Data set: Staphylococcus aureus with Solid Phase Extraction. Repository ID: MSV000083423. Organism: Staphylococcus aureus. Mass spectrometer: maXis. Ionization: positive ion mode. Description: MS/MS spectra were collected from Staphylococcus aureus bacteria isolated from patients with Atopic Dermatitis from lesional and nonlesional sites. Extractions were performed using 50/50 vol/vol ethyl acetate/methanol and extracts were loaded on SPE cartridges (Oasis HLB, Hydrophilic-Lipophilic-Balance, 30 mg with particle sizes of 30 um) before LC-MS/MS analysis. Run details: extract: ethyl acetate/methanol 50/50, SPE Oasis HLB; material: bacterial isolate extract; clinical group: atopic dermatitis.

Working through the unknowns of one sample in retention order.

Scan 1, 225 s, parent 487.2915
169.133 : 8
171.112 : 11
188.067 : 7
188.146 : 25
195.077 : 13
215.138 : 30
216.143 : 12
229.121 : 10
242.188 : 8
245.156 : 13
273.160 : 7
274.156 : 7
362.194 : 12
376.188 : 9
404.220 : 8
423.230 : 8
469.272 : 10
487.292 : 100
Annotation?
Ion C26H39N4O5+, likely [M+H]+ of C26H38N4O5; structure open. A better scan would help confirm this.
Peak assignments: 169.133 C9H17N2O+; 171.112 C8H15N2O2+; 188.067 C6H10N3O4+; 195.077 C9H11N2O3+; 215.138 C10H19N2O3+; 229.121 C15H17O2+; 273.160 C16H21N2O2+; 274.156 C15H20N3O2+; 362.194 C20H28NO5+; 423.230 C25H31N2O4+; 487.292 C26H39N4O5+ precursor

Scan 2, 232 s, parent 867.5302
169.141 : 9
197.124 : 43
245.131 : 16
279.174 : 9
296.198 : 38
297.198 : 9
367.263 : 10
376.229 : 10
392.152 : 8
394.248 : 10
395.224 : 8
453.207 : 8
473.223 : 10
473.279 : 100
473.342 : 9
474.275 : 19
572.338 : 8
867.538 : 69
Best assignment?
Ion C45H71N8O9+, likely [M+H]+ of C45H70N8O9; structure open. A better scan would help confirm this.

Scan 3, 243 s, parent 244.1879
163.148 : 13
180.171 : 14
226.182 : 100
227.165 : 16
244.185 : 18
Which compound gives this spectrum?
The ion is C13H26NO3+. A better scan would help confirm this.

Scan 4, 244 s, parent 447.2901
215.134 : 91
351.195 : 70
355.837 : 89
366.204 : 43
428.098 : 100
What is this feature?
Ion formula probably C21H44NaO8+. This ion alone may not settle the call.

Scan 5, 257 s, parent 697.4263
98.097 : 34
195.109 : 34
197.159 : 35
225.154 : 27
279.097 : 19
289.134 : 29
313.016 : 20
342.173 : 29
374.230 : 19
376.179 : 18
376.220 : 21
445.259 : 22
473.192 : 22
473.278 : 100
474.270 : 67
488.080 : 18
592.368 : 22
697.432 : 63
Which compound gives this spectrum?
Ion C37H57N6O7+, likely [M+H]+ of C37H56N6O7; structure open. Class: Polypeptides. A better scan would help confirm this.
Peak assignments: 98.097 C6H12N+; 195.109 C5H15N4O4+; 225.154 C7H21N4O4+; 289.134 C19H17N2O+; 697.432 C37H57N6O7+ precursor

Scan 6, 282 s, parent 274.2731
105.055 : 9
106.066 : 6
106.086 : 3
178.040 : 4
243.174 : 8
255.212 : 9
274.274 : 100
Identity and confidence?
The ion is C16H36NO2+. A better scan would help confirm this.

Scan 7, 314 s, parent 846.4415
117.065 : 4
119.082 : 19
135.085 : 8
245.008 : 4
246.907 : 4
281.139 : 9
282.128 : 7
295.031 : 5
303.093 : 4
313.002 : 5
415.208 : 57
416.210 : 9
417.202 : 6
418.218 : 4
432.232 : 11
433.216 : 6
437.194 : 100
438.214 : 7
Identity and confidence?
Ion formula probably C48H64NO12+. This ion alone may not settle the call.
Peak assignments: 281.139 C15H21O5+; 282.128 C21H16N+; 295.031 C9H11O11+; 303.093 C9H19O11+; 417.202 C27H29O4+; 437.194 C26H29O6+; 438.214 C22H32NO8+

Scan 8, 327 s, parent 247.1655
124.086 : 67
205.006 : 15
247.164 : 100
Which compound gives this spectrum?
Ion formula probably C12H19N6+. A better scan would help confirm this.
Peak assignments: 124.086 C6H10N3+; 247.164 C12H19N6+ precursor

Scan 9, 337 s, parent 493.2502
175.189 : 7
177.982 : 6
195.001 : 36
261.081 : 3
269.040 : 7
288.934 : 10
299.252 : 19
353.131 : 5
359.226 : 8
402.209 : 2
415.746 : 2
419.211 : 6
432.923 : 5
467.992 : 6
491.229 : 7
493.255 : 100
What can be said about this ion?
Tentatively the lipid LPG 15:0 (C21H43O9P, [M+Na]+). A better scan would help confirm this.
Peak assignments: 353.131 C12H27NaO8P+; 419.211 C18H37NaO7P+; 493.255 C21H43NaO9P+ precursor

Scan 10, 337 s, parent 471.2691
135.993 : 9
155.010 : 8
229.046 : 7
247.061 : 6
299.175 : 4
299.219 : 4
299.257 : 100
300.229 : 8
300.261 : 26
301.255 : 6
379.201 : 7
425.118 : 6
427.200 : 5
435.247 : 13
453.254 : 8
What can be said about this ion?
Ion formula probably C21H44O9P+.
Peak assignments: 229.046 C6H14O7P+; 299.257 C18H35O3+; 435.247 C21H40O7P+

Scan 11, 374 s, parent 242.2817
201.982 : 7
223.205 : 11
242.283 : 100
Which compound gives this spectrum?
Ion formula probably C16H36N+. A better scan would help confirm this.

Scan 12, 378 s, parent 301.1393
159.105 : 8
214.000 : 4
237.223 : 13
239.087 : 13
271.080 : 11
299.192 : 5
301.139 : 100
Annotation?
Ion formula probably C16H22NaO4+. A better scan would help confirm this.

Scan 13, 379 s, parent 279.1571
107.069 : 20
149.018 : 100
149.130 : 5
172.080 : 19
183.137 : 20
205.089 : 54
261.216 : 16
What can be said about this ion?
[M+H]+ of C16H22O4; a weak lead is Dibutyl phthalate, CCCCOC(=O)c1ccccc1C(=O)OCCCC or something close to it. Some main peaks are unassigned, so the spectrum may be mixed.

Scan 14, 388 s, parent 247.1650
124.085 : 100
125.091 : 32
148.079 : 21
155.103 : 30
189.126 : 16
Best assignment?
Ion formula probably C12H19N6+. A better scan would help confirm this.
Peak assignments: 124.085 C6H10N3+

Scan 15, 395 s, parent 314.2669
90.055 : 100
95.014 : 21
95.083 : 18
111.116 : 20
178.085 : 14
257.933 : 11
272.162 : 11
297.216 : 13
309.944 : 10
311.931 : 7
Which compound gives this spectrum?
Ion C18H36NO3+, likely [M+H]+ of C18H35NO3; structure open. Class: Carboxylic acids and derivatives.
Peak assignments: 90.055 C3H8NO2+; 95.014 C5H3O2+; 111.116 C8H15+
Chance of each structure for C18H35NO3 [M+H]+: 2-(pentadecanoylamino)propanoic acid, CCCCCCCCCCCCCCC(=O)NC(C)C(=O)O (0.28); none of these (0.72)

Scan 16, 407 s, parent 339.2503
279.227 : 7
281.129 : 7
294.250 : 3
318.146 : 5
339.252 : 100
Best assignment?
Ion formula probably C18H36NaO4+. This ion alone may not settle the call.

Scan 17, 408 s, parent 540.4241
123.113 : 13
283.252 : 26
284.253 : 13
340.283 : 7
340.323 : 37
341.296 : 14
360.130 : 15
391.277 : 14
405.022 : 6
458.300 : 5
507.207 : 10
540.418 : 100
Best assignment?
Ion formula probably C31H58NO6+.

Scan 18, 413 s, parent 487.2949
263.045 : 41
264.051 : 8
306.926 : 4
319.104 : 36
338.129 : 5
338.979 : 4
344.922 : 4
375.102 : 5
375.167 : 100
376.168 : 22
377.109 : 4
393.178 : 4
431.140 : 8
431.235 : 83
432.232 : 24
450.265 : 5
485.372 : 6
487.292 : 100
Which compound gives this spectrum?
Ion formula probably C29H44O4P+. A better scan would help confirm this.
Peak assignments: 263.045 C13H12O4P+; 375.167 C21H28O4P+; 431.235 C25H36O4P+; 487.292 C29H44O4P+ precursor
Chance of each structure for C29H43O4P [M+H]+: CC(C)(C)c1cc2c(c(C(C)(C)C)c1)OP(=O)(O)Oc1c(cc(C(C)(C)C)cc1C(C)(C)C)C2 (0.31); none of these (0.69)

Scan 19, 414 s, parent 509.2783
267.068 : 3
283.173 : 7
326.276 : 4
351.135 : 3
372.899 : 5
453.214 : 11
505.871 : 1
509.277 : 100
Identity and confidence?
Ion formula probably C29H43NaO4P+. This ion alone may not settle the call.

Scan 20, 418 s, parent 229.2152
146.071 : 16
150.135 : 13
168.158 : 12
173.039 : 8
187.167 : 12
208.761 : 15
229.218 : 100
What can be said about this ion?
The ion is C14H29O2+. A better scan would help confirm this.

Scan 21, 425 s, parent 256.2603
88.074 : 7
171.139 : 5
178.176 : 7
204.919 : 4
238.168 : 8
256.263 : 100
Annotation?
Ion formula probably C16H34NO+. A better scan would help confirm this.

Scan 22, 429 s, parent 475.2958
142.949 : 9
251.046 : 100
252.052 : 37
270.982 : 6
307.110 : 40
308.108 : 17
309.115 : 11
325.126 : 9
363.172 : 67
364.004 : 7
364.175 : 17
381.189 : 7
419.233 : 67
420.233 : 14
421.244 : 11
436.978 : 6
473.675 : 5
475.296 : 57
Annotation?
Ion C28H44O4P+, likely [M+H]+ of C28H43O4P; structure open. Class: Organic phosphoric acids and derivatives.
Peak assignments: 307.110 C16H20O4P+; 363.172 C20H28O4P+; 419.233 C24H36O4P+; 421.244 C24H38O4P+; 475.296 C28H44O4P+ precursor
Chance of each structure for C28H43O4P [M+H]+: bis(2,4-ditert-butylphenyl) hydrogen phosphate, CC(C)(C)c1ccc(OP(=O)(O)Oc2ccc(C(C)(C)C)cc2C(C)(C)C)c(C(C)(C)C)c1 (0.30); bis(2,6-ditert-butylphenyl) hydrogen phosphate, CC(C)(C)c1cccc(C(C)(C)C)c1OP(=O)(O)Oc1c(C(C)(C)C)cccc1C(C)(C)C (0.07); CC(C)(C)CC(C)(C)c1ccc(OP(=O)(O)Oc2ccc(C(C)(C)CC(C)(C)C)cc2)cc1 (0.04); bis(3,5-ditert-butylphenyl) hydrogen phosphate, CC(C)(C)c1cc(OP(=O)(O)Oc2cc(C(C)(C)C)cc(C(C)(C)C)c2)cc(C(C)(C)C)c1 (0.03); none of these (0.56)

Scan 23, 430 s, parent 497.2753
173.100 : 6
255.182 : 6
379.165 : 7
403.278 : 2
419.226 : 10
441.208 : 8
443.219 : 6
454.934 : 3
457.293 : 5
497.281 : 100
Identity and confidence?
The ion is C28H43NaO4P+. This ion alone may not settle the call.

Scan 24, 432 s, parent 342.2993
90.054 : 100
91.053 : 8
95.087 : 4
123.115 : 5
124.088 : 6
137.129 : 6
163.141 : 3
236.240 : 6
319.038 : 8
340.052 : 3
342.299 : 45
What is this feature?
Ion formula probably C20H40NO3+.
Peak assignments: 90.054 C3H8NO2+; 91.053 C7H7+; 123.115 C9H15+; 342.299 C20H40NO3+ precursor

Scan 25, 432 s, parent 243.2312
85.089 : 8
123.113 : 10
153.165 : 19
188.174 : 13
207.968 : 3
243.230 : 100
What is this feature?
Ion formula probably C15H31O2+. A better scan would help confirm this.
